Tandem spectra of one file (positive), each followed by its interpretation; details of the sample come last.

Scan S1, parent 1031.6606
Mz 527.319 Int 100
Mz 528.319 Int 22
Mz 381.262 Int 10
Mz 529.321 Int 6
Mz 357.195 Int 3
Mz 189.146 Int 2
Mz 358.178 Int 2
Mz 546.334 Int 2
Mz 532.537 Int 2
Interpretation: Ion formula C52H96NaO18+; adduct and structure open. Much of the strong signal is not assigned to this ion. Retention time: 324 s.

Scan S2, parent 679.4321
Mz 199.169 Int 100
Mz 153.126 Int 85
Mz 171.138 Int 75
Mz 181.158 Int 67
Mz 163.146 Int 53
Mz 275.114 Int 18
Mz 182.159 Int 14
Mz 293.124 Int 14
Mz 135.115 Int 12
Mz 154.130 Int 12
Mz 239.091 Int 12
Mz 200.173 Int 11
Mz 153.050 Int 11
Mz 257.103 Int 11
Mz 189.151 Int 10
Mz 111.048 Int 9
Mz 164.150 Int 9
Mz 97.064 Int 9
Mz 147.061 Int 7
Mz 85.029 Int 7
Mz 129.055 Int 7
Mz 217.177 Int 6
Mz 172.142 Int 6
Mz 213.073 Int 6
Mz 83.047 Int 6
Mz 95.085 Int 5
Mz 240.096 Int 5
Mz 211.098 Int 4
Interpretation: Tentatively CCCCCCCCCC(CC(=O)OC(CCCCCCC)CC(=O)O)OC1OC(C)C(O)C(O)C1OC1OC(C)C(O)C(O)C1O or a related isomer (C34H62O13, [M+H]+). Retention time: 328 s.
Structure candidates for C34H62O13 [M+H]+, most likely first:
- CCCCCCCCCC(CC(=O)OC(CCCCCCC)CC(=O)O)OC1OC(C)C(O)C(O)C1OC1OC(C)C(O)C(O)C1O: 0.18
- CCCCCCCCCC(CC(=O)O)OC(=O)CC(CCCCCCC)OC1OC(C)C(O)C(O)C1OC1OC(C)C(O)C(O)C1O: 0.14
- not listed: 0.68
Annotated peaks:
- 85.029 C4H5O2+
- 95.085 C7H11+
- 97.064 C6H9O+
- 129.055 C6H9O3+
- 135.115 C10H15+
- 153.126 C10H17O+
- 163.146 C12H19+
- 171.138 C10H19O2+
- 181.158 C12H21O+
- 199.169 C12H23O2+
- 211.098 C11H15O4+
- 217.177 C12H25O3+
- 239.091 C12H15O5+
- 257.103 C12H17O6+
- 275.114 C12H19O7+
- 293.124 C12H21O8+

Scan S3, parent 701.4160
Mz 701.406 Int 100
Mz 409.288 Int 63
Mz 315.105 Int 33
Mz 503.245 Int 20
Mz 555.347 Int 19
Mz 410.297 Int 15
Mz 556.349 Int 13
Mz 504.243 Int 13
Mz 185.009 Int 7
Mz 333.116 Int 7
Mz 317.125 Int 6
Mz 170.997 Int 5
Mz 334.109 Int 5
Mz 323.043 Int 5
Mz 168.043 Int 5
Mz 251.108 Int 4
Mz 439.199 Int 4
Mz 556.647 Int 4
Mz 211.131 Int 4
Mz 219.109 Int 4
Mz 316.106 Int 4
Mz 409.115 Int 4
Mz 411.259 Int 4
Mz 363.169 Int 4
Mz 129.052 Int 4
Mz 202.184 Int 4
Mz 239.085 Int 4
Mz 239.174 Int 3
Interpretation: Tentatively CCCCCCCCCC(CC(=O)O)OC(=O)CC(CCCCCCC)OC1OC(C)C(O)C(O)C1OC1OC(C)C(O)C(O)C1O or a related isomer (C34H62O13, [M+Na]+). Likely class: Fatty Acyls. Retention time: 330 s.
Structure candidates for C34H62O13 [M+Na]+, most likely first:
- CCCCCCCCCC(CC(=O)O)OC(=O)CC(CCCCCCC)OC1OC(C)C(O)C(O)C1OC1OC(C)C(O)C(O)C1O: 0.38
- not listed: 0.62
Annotated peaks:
- 129.052 C4H10NaO3+
- 185.009 C7H5O6+
- 251.108 C17H15O2+
- 317.125 C14H21O8+
- 409.288 C22H42NaO5+
- 411.259 C19H39O9+
- 555.347 C28H52NaO9+
- 701.406 C34H62NaO13+ precursor

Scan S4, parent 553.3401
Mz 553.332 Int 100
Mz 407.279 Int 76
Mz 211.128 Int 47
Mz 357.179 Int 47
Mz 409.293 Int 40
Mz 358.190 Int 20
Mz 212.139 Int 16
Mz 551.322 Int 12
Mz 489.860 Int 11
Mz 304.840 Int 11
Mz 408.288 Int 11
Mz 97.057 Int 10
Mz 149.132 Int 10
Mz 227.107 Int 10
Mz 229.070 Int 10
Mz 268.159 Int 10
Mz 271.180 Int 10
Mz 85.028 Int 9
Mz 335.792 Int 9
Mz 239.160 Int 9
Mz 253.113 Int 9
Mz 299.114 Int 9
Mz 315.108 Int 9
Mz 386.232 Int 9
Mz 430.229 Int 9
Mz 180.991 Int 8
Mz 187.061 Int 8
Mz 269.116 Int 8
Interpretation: C28H50NaO9+; most likely C28H50O9 as [M+Na]+. No structure assigned. Likely class: Fatty Acyls. This scan alone may not settle the call. Retention time: 332 s.
Structure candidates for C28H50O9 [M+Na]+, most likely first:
- CCCCCCC=CCC(CC(=O)OC(CCCCCCC)CC(=O)O)OC1OC(C)C(O)C(O)C1O: 0.18
- CCCCCCCC=CC(CC(=O)O)OC(=O)CC(CCCCCCC)OC1OC(C)C(O)C(O)C1O (in silico): 0.06
- not listed: 0.76
Annotated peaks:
- 85.028 C4H5O2+
- 149.132 C11H17+
- 187.061 C8H11O5+
- 211.128 C10H20NaO3+
- 239.160 C12H24NaO3+
- 553.332 C28H50NaO9+ precursor

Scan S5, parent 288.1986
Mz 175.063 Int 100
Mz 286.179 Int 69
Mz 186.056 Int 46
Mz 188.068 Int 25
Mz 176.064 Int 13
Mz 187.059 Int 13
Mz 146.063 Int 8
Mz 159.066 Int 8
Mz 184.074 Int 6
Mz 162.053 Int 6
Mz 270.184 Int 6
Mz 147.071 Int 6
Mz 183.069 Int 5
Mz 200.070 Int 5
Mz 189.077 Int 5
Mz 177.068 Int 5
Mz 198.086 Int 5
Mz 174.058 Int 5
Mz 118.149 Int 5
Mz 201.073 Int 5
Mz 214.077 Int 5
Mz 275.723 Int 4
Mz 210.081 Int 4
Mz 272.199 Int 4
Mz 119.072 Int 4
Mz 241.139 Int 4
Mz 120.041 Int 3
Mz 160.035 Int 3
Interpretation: Ion formula C18H26NO2+; adduct and structure open. Retention time: 336 s.

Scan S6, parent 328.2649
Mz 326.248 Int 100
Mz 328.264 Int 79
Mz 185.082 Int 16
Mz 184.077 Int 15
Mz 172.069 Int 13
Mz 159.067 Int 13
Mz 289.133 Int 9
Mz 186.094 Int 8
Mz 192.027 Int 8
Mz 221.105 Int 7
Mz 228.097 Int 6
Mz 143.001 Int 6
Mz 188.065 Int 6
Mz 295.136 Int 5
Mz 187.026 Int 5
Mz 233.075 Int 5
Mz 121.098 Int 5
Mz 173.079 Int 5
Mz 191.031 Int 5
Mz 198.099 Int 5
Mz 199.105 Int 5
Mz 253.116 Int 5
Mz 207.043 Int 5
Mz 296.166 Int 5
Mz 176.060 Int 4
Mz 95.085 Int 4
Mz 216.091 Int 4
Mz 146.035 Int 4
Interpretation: Tentative composition C22H34NO+. This scan alone may not settle the call. Retention time: 339 s.

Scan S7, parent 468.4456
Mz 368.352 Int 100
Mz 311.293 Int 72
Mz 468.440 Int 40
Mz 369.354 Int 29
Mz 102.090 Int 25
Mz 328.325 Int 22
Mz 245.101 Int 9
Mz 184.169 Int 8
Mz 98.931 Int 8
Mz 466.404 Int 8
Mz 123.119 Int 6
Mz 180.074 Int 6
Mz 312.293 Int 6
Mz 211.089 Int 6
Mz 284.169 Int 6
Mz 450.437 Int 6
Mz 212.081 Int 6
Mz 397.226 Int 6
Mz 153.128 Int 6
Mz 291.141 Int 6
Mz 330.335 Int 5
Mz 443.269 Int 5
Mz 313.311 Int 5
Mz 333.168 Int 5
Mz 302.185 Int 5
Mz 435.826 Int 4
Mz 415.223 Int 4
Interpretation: Tentatively CCCCCCCCCCCCCCCCCC(=O)OCCN1C(C)(C)CC(O)CC1(C)C or a related isomer (C29H57NO3, [M+H]+). Retention time: 343 s.
Structure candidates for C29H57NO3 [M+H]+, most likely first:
- CCCCCCCCCCCCCCCCCC(=O)OCCN1C(C)(C)CC(O)CC1(C)C: 0.66
- not listed: 0.34
Annotated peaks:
- 102.090 C5H12NO+
- 153.128 C10H17O+
- 184.169 C11H22NO+
- 311.293 C20H39O2+
- 312.293 C19H38NO2+
- 313.311 C20H41O2+
- 330.335 C20H44NO2+
- 368.352 C23H46NO2+
- 468.440 C29H58NO3+ precursor

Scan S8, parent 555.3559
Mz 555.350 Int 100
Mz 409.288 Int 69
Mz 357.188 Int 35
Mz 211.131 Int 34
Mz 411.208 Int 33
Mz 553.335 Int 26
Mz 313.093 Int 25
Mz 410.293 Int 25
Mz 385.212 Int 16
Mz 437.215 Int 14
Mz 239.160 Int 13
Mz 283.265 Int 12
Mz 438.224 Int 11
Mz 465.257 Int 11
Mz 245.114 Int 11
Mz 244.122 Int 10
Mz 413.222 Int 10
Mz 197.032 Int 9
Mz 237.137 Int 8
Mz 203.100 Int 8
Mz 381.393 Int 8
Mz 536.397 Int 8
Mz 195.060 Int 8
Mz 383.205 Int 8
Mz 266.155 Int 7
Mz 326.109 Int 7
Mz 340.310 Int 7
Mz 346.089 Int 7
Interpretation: Ion formula C28H52NaO9+; adduct and structure open. This scan alone may not settle the call. Retention time: 345 s.

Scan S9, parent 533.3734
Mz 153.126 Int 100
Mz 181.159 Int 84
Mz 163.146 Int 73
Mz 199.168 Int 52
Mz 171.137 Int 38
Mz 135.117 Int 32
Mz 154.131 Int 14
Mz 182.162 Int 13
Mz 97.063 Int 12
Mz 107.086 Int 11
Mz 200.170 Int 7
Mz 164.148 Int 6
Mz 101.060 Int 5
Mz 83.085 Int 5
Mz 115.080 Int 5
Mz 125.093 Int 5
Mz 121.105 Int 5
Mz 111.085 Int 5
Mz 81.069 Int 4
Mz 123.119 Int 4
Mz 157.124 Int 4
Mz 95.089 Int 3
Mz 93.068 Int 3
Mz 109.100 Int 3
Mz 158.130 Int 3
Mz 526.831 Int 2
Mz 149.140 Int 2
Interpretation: Tentatively CCCCCCCCCC(CC(=O)OC(CCCCCCC)CC(=O)O)OC1OC(C)C(O)C(O)C1O or a related isomer (C28H52O9, [M+H]+). Likely class: Fatty Acyls. Retention time: 353 s.
Structure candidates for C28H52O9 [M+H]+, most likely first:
- CCCCCCCCCC(CC(=O)OC(CCCCCCC)CC(=O)O)OC1OC(C)C(O)C(O)C1O: 0.26
- CCCCCCCCCC(CC(=O)O)OC(=O)CC(CCCCCCC)OC1OC(C)C(O)C(O)C1O: 0.18
- not listed: 0.56
Annotated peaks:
- 81.069 C6H9+
- 83.085 C6H11+
- 97.063 C6H9O+
- 101.060 C5H9O2+
- 107.086 C8H11+
- 135.117 C10H15+
- 153.126 C10H17O+
- 163.146 C12H19+
- 171.137 C10H19O2+
- 181.159 C12H21O+
- 199.168 C12H23O2+

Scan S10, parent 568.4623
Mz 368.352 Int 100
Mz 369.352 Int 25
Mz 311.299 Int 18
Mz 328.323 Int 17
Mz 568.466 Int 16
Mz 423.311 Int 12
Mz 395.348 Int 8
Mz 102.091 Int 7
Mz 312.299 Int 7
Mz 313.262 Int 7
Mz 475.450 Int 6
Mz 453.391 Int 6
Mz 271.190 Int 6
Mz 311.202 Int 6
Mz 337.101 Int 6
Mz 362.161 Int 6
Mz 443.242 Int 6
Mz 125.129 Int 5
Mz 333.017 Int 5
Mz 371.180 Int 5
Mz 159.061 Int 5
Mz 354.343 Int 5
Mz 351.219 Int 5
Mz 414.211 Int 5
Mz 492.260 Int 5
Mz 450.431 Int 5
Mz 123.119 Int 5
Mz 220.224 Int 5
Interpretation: C33H62NO6+; most likely C33H61NO6 as [M+H]+. No structure assigned. This scan alone may not settle the call. Retention time: 357 s.
Structure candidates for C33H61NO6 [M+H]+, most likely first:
- CCCCCCCCCCCCCCCCCC(=O)OCCN1C(C)(C)CC(OC(=O)CCC(=O)O)CC1(C)C (in silico): 0.18
- not listed: 0.82
Annotated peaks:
- 102.091 C5H12NO+
- 271.190 C15H27O4+
- 311.202 C21H27O2+
- 328.323 C20H42NO2+
- 368.352 C23H46NO2+
- 395.348 C25H47O3+
- 423.311 C25H43O5+
- 450.431 C29H56NO2+
- 453.391 C28H53O4+
- 475.450 C32H59O2+

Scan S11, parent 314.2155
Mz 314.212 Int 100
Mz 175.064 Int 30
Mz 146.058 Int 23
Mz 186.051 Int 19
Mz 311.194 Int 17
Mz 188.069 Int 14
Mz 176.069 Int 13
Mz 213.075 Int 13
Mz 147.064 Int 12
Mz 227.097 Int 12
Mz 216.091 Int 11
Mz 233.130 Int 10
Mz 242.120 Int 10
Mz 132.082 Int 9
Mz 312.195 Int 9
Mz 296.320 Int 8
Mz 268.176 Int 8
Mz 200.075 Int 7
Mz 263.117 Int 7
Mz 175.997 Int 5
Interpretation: Tentative composition C20H28NO2+. This scan alone may not settle the call. Retention time: 368 s.

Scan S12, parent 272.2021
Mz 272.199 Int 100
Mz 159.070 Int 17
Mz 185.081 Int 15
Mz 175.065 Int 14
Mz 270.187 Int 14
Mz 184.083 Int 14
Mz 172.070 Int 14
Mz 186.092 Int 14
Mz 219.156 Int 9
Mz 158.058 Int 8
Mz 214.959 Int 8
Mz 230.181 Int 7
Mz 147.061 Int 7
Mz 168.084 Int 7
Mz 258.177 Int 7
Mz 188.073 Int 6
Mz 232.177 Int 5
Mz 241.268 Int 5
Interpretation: Tentative composition C18H26NO+. This scan alone may not settle the call. Retention time: 370 s.

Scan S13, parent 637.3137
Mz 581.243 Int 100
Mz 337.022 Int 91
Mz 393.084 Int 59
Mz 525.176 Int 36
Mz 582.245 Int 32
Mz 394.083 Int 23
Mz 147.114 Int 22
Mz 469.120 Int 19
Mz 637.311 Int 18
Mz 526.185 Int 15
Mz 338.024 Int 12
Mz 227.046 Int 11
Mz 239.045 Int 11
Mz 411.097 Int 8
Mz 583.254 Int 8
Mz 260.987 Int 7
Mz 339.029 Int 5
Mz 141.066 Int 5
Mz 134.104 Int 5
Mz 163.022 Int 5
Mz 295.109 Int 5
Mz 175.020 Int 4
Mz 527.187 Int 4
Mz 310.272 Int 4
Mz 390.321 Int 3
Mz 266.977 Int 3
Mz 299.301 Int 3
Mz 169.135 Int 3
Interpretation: Tentative composition C33H51O8P2+. Retention time: 382 s.
Structure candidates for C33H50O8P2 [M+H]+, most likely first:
- CC(C)(C)c1ccc(OP2(=O)OCC3(CO2)COP(=O)(Oc2ccc(C(C)(C)C)cc2C(C)(C)C)OC3)c(C(C)(C)C)c1: 0.47
- not listed: 0.53
Annotated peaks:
- 141.066 C4H14O3P+
- 227.046 C10H12O4P+
- 260.987 C12H7O3P2+
- 393.084 C15H23O8P2+
- 469.120 C21H27O8P2+
- 525.176 C25H35O8P2+
- 581.243 C29H43O8P2+
- 583.254 C29H45O8P2+
- 637.311 C33H51O8P2+ precursor

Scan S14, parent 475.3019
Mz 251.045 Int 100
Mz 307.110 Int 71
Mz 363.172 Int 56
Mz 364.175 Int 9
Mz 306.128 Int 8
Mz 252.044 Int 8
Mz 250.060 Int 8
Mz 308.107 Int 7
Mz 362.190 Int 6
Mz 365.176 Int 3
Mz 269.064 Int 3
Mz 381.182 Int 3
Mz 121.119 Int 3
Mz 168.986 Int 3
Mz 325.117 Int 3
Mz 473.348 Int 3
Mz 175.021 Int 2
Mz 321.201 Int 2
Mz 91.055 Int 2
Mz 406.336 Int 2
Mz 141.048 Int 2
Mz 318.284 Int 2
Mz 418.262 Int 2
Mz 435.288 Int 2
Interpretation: C28H44O4P+; most likely C28H43O4P as [M+H]+. No structure assigned. Likely class: Organic phosphoric acids and derivatives. Retention time: 392 s.
Structure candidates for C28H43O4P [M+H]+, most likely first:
- bis(2,4-ditert-butylphenyl) hydrogen phosphate, CC(C)(C)c1ccc(OP(=O)(O)Oc2ccc(C(C)(C)C)cc2C(C)(C)C)c(C(C)(C)C)c1: 0.30
- bis(2,6-ditert-butylphenyl) hydrogen phosphate, CC(C)(C)c1cccc(C(C)(C)C)c1OP(=O)(O)Oc1c(C(C)(C)C)cccc1C(C)(C)C: 0.07
- CC(C)(C)CC(C)(C)c1ccc(OP(=O)(O)Oc2ccc(C(C)(C)CC(C)(C)C)cc2)cc1: 0.04
- bis(3,5-ditert-butylphenyl) hydrogen phosphate, CC(C)(C)c1cc(OP(=O)(O)Oc2cc(C(C)(C)C)cc(C(C)(C)C)c2)cc(C(C)(C)C)c1: 0.03
- not listed: 0.56
Annotated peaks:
- 251.045 C12H12O4P+
- 307.110 C16H20O4P+
- 363.172 C20H28O4P+

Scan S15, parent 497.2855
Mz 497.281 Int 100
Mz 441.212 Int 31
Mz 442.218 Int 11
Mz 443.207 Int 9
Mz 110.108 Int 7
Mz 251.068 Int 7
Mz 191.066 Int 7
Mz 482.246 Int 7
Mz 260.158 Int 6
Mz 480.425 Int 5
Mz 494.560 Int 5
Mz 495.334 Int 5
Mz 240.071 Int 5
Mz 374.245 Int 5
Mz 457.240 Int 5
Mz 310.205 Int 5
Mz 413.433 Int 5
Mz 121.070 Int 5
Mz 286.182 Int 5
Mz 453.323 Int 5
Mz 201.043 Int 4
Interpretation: Tentative composition C28H43NaO4P+. Another ion of the same compound would help confirm this. Retention time: 392 s.

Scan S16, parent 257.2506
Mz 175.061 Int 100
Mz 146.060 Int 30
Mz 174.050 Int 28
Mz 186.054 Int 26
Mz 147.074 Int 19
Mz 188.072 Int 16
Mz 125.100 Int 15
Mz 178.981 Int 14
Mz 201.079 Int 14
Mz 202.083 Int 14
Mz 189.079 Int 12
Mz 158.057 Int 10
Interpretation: Tentative composition C16H33O2+. This scan alone may not settle the call. Much of the strong signal is not assigned to this ion. Retention time: 394 s.

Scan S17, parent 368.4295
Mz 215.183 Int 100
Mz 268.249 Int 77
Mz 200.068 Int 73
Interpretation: Tentative composition C25H54N+. This scan alone may not settle the call. Retention time: 395 s.

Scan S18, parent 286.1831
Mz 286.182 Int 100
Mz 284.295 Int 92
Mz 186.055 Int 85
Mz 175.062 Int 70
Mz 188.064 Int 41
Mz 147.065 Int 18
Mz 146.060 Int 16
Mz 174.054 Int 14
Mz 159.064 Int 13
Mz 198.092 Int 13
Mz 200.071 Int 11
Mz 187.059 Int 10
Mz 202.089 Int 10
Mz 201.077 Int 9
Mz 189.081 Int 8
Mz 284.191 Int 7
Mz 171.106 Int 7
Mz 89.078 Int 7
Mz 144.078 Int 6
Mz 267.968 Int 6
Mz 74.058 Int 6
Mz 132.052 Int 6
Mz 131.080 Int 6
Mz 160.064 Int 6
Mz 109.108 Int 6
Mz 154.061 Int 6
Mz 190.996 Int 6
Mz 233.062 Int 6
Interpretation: Tentative composition C18H24NO2+. This scan alone may not settle the call. Retention time: 399 s.
Annotated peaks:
- 146.060 C9H8NO+
- 174.054 C10H8NO2+
- 186.055 C11H8NO2+
- 198.092 C13H12NO+
- 200.071 C12H10NO2+
- 286.182 C18H24NO2+ precursor

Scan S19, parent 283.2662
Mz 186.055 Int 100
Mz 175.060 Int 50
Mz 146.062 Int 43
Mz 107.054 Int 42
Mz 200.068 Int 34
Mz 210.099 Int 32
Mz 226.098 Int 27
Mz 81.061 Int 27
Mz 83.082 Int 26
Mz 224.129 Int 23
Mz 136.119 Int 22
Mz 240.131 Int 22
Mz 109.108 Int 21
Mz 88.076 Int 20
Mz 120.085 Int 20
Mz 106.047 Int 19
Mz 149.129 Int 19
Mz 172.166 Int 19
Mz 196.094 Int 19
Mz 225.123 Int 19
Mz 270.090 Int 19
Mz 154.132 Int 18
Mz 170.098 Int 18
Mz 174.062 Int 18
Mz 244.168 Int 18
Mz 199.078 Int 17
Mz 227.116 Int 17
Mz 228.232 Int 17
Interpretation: Tentative composition C18H35O2+. This scan alone may not settle the call. Much of the strong signal is not assigned to this ion. Retention time: 399 s.

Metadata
Species: Pseudomonas aeruginosa
MS platform: microTOF LC
Strain: PA14
Extract: ethyl acetate/methanol
Genotype: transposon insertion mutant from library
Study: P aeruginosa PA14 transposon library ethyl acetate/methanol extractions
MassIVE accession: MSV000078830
